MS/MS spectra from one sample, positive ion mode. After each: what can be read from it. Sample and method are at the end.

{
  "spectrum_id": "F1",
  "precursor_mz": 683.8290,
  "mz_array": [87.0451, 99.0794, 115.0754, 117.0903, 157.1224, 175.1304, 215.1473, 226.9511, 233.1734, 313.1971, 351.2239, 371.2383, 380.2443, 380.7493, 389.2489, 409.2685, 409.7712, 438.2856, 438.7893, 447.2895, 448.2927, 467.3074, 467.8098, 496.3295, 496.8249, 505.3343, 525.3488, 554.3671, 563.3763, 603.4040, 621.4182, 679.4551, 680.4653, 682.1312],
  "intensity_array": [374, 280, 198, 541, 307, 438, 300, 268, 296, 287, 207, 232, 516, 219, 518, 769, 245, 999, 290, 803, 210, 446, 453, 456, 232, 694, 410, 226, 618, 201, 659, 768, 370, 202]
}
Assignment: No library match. No formula scored well. Low-mass fragments fit 117.0903 C6H13O2+, 115.0754 C6H11O2+. RT 12.1 min.

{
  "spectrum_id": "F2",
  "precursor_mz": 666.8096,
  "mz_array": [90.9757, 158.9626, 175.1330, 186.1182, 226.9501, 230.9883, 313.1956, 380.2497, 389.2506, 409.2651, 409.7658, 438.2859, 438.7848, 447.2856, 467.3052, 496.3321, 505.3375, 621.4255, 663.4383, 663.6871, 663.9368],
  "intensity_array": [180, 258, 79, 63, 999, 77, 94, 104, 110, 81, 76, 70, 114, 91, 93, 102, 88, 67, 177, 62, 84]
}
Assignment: Likely inorganic or metal-containing ion. This scan alone may not settle the call. (p = 0.78). RT 12.1 min.

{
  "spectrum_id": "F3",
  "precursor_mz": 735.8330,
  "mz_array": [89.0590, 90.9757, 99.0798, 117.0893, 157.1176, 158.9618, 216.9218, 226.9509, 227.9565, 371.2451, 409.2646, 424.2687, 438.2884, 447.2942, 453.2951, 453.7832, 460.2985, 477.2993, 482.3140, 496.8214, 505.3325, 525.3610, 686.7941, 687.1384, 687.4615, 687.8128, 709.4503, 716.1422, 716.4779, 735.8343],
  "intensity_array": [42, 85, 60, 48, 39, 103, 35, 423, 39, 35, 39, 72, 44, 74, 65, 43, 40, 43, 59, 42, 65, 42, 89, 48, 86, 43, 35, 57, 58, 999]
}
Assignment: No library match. No formula scored well. Low-mass fragments fit 99.0798 C6H11O+, 89.0590 C4H9O2+. RT 12.2 min.

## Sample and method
Organism or sample type: Rattus norvegicus
Instrument: impact
Material: cecal content
Method: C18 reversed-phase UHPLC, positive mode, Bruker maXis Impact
